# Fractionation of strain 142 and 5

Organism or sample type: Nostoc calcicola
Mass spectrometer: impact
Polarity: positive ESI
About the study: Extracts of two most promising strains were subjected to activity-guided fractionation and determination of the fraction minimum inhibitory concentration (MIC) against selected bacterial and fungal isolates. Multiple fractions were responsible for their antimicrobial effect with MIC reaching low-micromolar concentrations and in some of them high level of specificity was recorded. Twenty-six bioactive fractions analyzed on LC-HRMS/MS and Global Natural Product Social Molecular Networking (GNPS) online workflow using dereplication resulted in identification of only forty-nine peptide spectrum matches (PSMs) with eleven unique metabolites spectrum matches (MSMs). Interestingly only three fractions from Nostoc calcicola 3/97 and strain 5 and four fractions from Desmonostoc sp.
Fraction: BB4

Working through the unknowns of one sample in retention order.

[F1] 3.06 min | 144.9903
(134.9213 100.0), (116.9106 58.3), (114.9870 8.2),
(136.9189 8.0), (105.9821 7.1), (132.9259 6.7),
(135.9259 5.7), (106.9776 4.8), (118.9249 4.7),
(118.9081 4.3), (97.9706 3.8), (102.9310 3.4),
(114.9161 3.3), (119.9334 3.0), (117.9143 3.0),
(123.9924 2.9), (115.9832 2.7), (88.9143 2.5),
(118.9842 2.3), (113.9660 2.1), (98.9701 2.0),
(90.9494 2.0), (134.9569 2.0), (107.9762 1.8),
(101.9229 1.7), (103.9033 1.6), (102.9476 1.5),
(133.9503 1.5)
Reads as inorganic or metal-containing ion.

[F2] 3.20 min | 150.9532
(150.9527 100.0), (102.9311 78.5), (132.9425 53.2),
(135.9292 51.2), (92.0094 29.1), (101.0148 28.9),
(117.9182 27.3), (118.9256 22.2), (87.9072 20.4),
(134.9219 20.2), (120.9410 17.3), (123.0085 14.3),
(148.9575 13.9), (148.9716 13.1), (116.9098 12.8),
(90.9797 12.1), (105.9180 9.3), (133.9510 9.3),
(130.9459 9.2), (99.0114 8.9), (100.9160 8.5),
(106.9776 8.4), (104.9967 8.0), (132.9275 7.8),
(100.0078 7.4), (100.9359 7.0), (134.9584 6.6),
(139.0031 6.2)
Reads as iron adduct ion (FeC2H7O2S+).

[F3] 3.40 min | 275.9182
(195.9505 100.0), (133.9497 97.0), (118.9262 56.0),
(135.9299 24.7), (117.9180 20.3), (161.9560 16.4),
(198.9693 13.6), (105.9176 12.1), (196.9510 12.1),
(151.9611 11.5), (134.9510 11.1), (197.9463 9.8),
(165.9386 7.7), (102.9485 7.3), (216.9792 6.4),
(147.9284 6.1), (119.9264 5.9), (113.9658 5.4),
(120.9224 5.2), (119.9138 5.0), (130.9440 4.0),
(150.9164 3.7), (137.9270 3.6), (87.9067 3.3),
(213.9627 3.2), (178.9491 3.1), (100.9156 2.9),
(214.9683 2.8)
Reads as inorganic or metal-containing ion.

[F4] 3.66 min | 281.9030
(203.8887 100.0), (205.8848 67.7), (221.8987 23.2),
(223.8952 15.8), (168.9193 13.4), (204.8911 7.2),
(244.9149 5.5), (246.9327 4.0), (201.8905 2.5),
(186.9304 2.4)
Reads as inorganic or metal-containing ion.

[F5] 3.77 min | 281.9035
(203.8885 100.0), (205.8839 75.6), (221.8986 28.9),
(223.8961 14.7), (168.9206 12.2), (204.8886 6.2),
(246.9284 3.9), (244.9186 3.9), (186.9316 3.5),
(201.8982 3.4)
Reads as inorganic or metal-containing ion.

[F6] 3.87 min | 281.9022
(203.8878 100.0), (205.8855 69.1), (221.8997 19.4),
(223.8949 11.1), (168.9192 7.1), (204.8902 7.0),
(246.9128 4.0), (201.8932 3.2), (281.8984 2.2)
Reads as inorganic or metal-containing ion.

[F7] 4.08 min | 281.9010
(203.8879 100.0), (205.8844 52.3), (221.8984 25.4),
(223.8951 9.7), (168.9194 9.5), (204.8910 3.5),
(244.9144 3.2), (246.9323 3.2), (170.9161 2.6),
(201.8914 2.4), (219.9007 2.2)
Reads as inorganic or metal-containing ion.

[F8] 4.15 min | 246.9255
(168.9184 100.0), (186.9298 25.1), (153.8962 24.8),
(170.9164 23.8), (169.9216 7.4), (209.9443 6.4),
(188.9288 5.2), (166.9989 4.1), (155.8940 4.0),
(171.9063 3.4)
Reads as inorganic or metal-containing ion.

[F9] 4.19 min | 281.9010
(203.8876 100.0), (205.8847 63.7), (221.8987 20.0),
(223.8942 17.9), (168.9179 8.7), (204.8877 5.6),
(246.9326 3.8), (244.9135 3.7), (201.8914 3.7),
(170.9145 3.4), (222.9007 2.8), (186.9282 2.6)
Reads as inorganic or metal-containing ion.

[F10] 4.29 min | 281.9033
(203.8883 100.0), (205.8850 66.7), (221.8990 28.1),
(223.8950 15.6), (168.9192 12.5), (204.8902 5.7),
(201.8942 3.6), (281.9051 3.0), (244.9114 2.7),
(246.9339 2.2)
Reads as inorganic or metal-containing ion.

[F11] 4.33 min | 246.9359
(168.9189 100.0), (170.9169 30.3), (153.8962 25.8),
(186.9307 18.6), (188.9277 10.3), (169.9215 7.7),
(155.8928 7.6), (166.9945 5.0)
Reads as inorganic or metal-containing ion.

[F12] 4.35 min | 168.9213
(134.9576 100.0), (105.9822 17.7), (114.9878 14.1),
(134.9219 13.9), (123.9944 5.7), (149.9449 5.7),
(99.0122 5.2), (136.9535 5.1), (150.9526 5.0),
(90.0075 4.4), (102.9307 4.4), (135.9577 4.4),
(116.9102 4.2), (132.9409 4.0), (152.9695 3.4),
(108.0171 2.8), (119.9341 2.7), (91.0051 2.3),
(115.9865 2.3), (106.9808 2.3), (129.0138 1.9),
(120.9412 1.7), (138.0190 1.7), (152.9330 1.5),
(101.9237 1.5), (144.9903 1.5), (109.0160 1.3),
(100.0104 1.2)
Reads as inorganic or metal-containing ion.

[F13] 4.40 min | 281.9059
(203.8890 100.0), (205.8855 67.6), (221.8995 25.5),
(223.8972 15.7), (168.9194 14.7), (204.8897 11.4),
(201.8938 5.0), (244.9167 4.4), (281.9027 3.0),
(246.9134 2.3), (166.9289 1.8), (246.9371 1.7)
Reads as inorganic or metal-containing ion.

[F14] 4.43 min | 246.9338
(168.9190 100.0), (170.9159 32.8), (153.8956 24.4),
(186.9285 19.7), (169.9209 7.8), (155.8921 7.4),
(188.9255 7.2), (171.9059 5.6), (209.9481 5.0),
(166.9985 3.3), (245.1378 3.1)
Reads as inorganic or metal-containing ion.

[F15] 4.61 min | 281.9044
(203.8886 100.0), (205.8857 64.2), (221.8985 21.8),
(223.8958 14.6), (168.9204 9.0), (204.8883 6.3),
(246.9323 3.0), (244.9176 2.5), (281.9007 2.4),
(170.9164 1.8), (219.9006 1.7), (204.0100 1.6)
Reads as inorganic or metal-containing ion.

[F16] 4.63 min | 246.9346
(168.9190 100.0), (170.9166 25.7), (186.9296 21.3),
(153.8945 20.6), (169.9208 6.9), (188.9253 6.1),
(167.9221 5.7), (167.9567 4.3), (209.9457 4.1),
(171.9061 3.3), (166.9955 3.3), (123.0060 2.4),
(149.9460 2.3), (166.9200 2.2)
Reads as inorganic or metal-containing ion.

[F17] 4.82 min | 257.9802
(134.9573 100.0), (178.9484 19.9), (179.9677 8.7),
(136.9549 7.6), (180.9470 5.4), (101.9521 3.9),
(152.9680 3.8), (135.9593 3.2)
Reads as inorganic or metal-containing ion.

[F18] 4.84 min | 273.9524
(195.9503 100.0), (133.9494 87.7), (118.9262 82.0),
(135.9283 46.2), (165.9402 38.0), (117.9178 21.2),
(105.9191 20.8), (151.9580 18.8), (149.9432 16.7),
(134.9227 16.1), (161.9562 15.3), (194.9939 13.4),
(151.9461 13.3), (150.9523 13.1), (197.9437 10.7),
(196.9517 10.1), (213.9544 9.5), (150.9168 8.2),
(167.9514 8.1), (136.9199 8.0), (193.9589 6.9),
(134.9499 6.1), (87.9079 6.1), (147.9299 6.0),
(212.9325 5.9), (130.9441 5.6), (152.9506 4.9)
Reads as inorganic or metal-containing ion.

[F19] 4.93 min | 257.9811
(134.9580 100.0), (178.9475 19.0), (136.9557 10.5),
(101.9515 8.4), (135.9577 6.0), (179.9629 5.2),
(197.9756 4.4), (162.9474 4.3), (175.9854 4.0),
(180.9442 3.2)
Reads as inorganic or metal-containing ion.
